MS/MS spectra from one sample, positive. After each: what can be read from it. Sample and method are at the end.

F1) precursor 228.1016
228.1023;100 "C14H14NO2+ (precursor)"
186.0553;49 "C11H8NO2+ loss of C3H6"
210.0917;27 "C14H12NO+ loss of H2O"
174.0554;20 "C10H8NO2+ loss of C4H6"
186.0915;14 "C12H12NO+ loss of C2H2O"
213.0788;8 "C13H11NO2+•"
200.1074;7 "C13H14NO+ loss of CO"
187.0587;7
158.0602;6 "C10H8NO+ loss of C4H6O"
211.0951;5
192.0811;4 "C14H10N+ loss of 2 H2O"
159.0679;4
212.0711;3 "C13H10NO2+ loss of CH4"
200.0708;3 "C12H10NO2+ loss of C2H4"
175.0587;3
120.0448;3 "C7H6NO+"
198.0548;2 "C12H8NO2+ loss of C2H6"
182.0965;2 "C13H12N+ loss of CH2O2"
Annotation: [M+H]+ of C14H13NO2, probably 2,2-dimethyl-4aH-pyrano[3,2-c]quinolin-5-one, CC1(C)C=CC2C(=O)N=c3ccccc3=C2O1. Class: Quinolines and derivatives. Estimated probability 0.71. Retention 17.1 min.
Ranked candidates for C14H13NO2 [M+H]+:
  71% 2,2-dimethyl-4aH-pyrano[3,2-c]quinolin-5-one, CC1(C)C=CC2C(=O)N=c3ccccc3=C2O1
  29% other

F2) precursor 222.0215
222.0222;100 "C10H8NO3S+ (precursor)"
204.0116;60 "C10H6NO2S+ loss of H2O"
176.0168;40 "C9H6NOS+ loss of CH2O2"
120.0445;17 "C7H6NO+"
178.0323;13 "C9H8NOS+ loss of CO2"
205.0148;7
177.0197;5
132.0446;4 "C8H6NO+ loss of C2H2O2S"
206.0077;3
Annotation: [M+H]+ of C10H7NO3S, probably Aeruginoic acid, O=C(O)c1csc(-c2ccccc2O)n1. Class: Azoles. Estimated probability 0.78. Retention 14.6 min.
Ranked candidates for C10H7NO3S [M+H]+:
  78% Aeruginoic acid, O=C(O)c1csc(-c2ccccc2O)n1
  22% other

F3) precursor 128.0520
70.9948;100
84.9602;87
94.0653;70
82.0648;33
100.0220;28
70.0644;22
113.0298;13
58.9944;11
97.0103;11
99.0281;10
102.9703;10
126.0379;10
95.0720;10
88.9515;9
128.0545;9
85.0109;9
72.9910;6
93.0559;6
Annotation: Losses from the precursor: C2H4 to 100.0220, CH5N to 97.0103, H2S to 94.0653. By mass alone: 94.0653 C6H8N+, 82.0648 C5H8N+. No formula scored well. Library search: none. Retention 16.2 min.

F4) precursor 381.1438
335.1031;100 "C19H15N2O4+ loss of C2H6O"
289.0097;49
317.0921;32 "C19H13N2O3+ loss of C2H8O2"
350.1265;29 "C20H18N2O4+•"
177.0788;25 "C10H11NO2+•"
336.1062;25
290.0126;22
321.0874;21 "C18H13N2O4+ loss of C3H8O"
176.0707;19 "C10H10NO2+"
188.0709;17 "C11H10NO2+"
261.9843;17
246.0953;14
190.0856;13 "C11H12NO2+"
213.0785;13 "C13H11NO2+•"
137.0475;12 "C7H7NO2+•"
174.0546;11 "C10H8NO2+"
189.0781;11 "C11H11NO2+•"
175.0630;11 "C10H9NO2+•"
Annotation: Ion C21H21N2O5+, likely [M+H]+ of C21H20N2O5; structure open. Estimated probability 0.78. Retention 16.8 min.

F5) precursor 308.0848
190.0323;100
178.0327;17 "C9H8NOS+"
265.1335;9
158.0271;9
308.0844;6 "C17H14N3OS+ (precursor)"
205.0426;6 "C10H9N2OS+"
277.0649;6
112.0211;5 "C5H6NS+"
189.0483;5 "C10H9N2S+"
191.0351;4
192.0154;4
Annotation: Ion C17H14N3OS+, likely [M+H]+ of C17H13N3OS; structure open. Estimated probability 0.81. Retention 14.4 min.

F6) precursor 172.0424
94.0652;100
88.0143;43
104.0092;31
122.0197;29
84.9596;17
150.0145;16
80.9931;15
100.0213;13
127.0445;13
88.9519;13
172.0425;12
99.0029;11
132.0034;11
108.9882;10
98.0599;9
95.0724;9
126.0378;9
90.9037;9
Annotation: Ion formula probably C7H10NO2S+. The call may need more than this one scan. Retention 15.8 min.

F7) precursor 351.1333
188.0709;100 "C11H10NO2+"
146.0604;23 "C9H8NO+"
189.0742;14
172.0759;13 "C11H10NO+"
214.0865;10 "C13H12NO2+"
190.0863;8 "C11H12NO2+"
164.0710;5 "C9H10NO2+"
Annotation: Ion C20H19N2O4+, likely [M+H]+ of C20H18N2O4; structure open. Estimated probability 0.75. Retention 17.3 min.

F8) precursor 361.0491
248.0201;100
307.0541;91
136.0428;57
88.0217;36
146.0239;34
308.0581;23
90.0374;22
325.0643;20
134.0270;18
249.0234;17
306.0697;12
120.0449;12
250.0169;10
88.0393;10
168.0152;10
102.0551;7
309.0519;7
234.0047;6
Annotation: By mass alone: 102.0551 C4H8NO2+, 88.0393 C3H6NO2+. No formula scored well. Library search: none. Retention 17.9 min.

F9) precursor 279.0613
219.0590;100 "C11H11N2OS+ loss of C2H4S"
178.0327;33 "C9H8NOS+"
100.0216;27 "C4H6NS+"
102.0373;18 "C4H8NS+"
190.0325;15
220.0625;14
222.0049;6 "C10H8NOS2+ loss of C3H7N"
279.0629;4 "C13H15N2OS2+ (precursor)"
236.0193;4 "C11H10NOS2+ loss of C2H5N"
Annotation: Ion C13H15N2OS2+, likely [M+H]+ of C13H14N2OS2; structure open. Estimated probability 0.90. Retention 14.7 min.

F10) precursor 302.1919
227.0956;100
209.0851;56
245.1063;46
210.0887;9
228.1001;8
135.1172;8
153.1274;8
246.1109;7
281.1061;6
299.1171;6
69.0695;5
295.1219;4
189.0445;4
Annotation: By mass alone: 135.1172 C10H15+. No formula scored well. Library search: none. Retention 16.4 min.

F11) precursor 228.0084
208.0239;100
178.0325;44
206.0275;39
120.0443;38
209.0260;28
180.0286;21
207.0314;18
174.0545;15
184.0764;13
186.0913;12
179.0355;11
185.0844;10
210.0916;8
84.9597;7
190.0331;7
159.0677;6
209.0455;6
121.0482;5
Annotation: Ion formula probably C10H7NNaO2S+. This ion alone may not settle the call. Some main peaks are unassigned, so the spectrum may be mixed. Retention 16.9 min.

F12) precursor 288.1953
270.1856;100 "C18H24NO+ loss of H2O"
271.1892;21
288.1963;14 "C18H26NO2+ (precursor)"
261.9848;6
Annotation: Ion formula probably C18H26NO2+. The call may need more than this one scan. Estimated probability 0.79. Retention 17.0 min.

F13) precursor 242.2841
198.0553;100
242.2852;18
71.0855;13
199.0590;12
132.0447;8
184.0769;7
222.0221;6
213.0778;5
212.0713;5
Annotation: Ion formula probably C16H36N+. Some main peaks are unassigned, so the spectrum may be mixed. Retention 17.8 min.

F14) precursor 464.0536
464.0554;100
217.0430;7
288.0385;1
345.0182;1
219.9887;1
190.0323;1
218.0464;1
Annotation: No formula scored well. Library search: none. Retention 16.3 min.

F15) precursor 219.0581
190.0322;100
219.0592;64 "C11H11N2OS+ (precursor)"
176.0164;29 "C9H6NOS+ loss of C2H5N"
120.0452;28 "C7H6NO+ loss of C4H5NS"
178.0319;28 "C9H8NOS+ loss of C2H3N"
204.0118;27
217.1422;21
88.0395;21
100.0213;19 "C4H6NS+"
70.9954;14 "C3H3S+"
191.0369;10
98.9579;9
84.0097;8
137.0055;7 "C7H5OS+ loss of C4H6N2"
177.0490;6 "C9H9N2S+ loss of C2H2O"
150.0382;6 "C8H8NS+ loss of C3H3NO"
192.0477;5 "C10H10NOS+ loss of HCN"
83.0598;5 "C4H7N2+"
Annotation: Ion formula probably C11H11N2OS+. Estimated probability 0.58. Retention 14.7 min.

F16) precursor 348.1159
348.1165;100 "C20H18N3OS+ (precursor)"
190.0324;37
319.0901;23 "C19H15N2OS+ loss of CH3N"
212.1185;15 "C13H14N3+"
320.0946;7
229.0795;7 "C13H13N2S+"
195.0912;6 "C13H11N2+"
200.0528;6 "C12H10NS+"
305.0744;6 "C18H13N2OS+ loss of C2H5N"
178.0322;5 "C9H8NOS+"
317.0746;4 "C19H13N2OS+ loss of CH5N"
159.0916;3 "C10H11N2+"
196.0996;3
191.0350;3
145.0766;3 "C9H9N2+"
197.1069;3 "C13H13N2+"
303.1129;3
346.1021;3
Annotation: Ion C20H18N3OS+, likely [M+H]+ of C20H17N3OS; structure open. Estimated probability 0.85. Retention 14.3 min.

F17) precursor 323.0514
190.0324;100
172.0430;53 "C7H10NO2S+"
128.0531;46 "C6H10NS+"
146.0274;32 "C5H8NO2S+"
219.0591;10 "C11H11N2OS+"
191.0360;9
180.0483;9 "C9H10NOS+"
206.0308;7
100.0216;7 "C4H6NS+"
70.0649;6 "C4H8N+"
224.0203;5 "C10H10NOS2+ loss of C4H5NO2"
192.0478;5 "C10H10NOS+"
82.0651;5 "C5H8N+"
178.0328;4 "C9H8NOS+"
173.0461;4
Annotation: Tentatively CN1C(C(=O)O)CSC1c1csc(-c2ccccc2O)n1 or a related isomer (C14H14N2O3S2, [M+H]+). Estimated probability 0.50. Retention 16.0 min.
Ranked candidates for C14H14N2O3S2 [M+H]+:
  20% CN1C(C(=O)O)CSC1c1csc(-c2ccccc2O)n1
  80% other

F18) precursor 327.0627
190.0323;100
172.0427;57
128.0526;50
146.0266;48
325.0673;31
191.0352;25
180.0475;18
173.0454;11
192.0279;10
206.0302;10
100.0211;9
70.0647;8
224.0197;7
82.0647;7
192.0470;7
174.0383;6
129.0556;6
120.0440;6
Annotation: By mass alone: 82.0647 C5H8N+, 70.0647 C4H8N+. No formula scored well. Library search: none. Retention 16.3 min.

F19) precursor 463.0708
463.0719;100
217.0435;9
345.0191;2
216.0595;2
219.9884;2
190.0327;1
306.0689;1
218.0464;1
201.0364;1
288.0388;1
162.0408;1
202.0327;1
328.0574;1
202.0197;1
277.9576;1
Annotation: Formula candidates: C17H20N4NaO6S2+ 0.15. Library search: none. Retention 16.5 min.

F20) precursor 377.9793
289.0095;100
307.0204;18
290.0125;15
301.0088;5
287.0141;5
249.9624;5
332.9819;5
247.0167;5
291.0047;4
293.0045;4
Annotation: Reads as iron adduct ion (FeC12H15O8Cl+). Estimated probability 0.82. Retention 15.0 min.

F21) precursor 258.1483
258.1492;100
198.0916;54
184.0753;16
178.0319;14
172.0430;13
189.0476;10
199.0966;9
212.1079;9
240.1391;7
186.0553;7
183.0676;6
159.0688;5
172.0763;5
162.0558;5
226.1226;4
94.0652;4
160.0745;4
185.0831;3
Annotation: Losses from the precursor: H2O to 240.1391, C2H6O to 212.1079. Formula candidates: C16H20NO2+ 0.92. Top candidate: [M+H]+ of C16H19NO2. Assuming C16H20NO2+: fragments: 240.1391 C16H18NO+, 226.1226 C15H16NO+, 212.1079 C14H14NO+, 198.0916 C13H12NO+, 186.0553 C11H8NO2+, 184.0753 C12H10NO+, 172.0763 C11H10NO+, 162.0558 C9H8NO2+, 94.0652 C6H8N+. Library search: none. Retention 16.7 min.

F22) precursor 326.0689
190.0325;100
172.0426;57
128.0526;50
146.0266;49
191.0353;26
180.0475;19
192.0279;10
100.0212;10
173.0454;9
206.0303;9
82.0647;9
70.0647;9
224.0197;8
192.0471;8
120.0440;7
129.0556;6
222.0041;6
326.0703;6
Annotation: By mass alone: 82.0647 C5H8N+, 70.0647 C4H8N+. No formula scored well. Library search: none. Retention 17.4 min.

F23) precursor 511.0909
306.0699;100 "C17H12N3OS+"
172.0430;49 "C7H10NO2S+"
128.0530;37 "C6H10NS+"
307.0729;20
376.0577;19 "C20H14N3OS2+"
146.0275;14 "C5H8NO2S+"
366.0735;11 "C19H16N3OS2+"
378.0730;9 "C20H16N3OS2+"
511.0933;8 "C24H23N4O3S3+ (precursor)"
334.0686;7
206.0307;7 "C7H12NO2S2+"
377.0615;5
173.0469;5
308.0683;5
189.0485;4 "C10H9N2S+"
340.0574;4 "C17H14N3OS2+"
Annotation: Ion C24H23N4O3S3+, likely [M+H]+ of C24H22N4O3S3; structure open. Estimated probability 0.77. Retention 14.9 min.

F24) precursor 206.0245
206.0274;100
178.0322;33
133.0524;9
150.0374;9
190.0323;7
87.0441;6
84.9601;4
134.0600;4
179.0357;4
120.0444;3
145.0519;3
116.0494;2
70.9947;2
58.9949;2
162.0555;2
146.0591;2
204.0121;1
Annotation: By mass alone: 87.0441 C4H7O2+. No formula scored well. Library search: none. Retention 16.3 min.

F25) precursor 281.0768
190.0324;100
102.0372;40 "C4H8NS+"
128.0529;36 "C6H10NS+"
191.0356;12
162.0408;9 "C6H12NS2+"
281.0783;8 "C13H17N2OS2+ (precursor)"
254.2485;7
115.0451;7
180.0482;5 "C9H10NOS+"
100.0215;5 "C4H6NS+"
Annotation: Tentatively CN1CCSC1C1CSC(c2ccccc2O)=N1 or a related isomer (C13H16N2OS2, [M+H]+). Estimated probability 0.52. Retention 16.4 min.
Ranked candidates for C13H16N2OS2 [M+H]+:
  38% CN1CCSC1C1CSC(c2ccccc2O)=N1
  62% other

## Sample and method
Species: Pseudomonas aeruginosa
Mass spectrometer: maXis
Preparation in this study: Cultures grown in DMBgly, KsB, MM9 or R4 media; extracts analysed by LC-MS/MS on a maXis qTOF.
Medium: DMBgly
Strain: TUEPA
Title: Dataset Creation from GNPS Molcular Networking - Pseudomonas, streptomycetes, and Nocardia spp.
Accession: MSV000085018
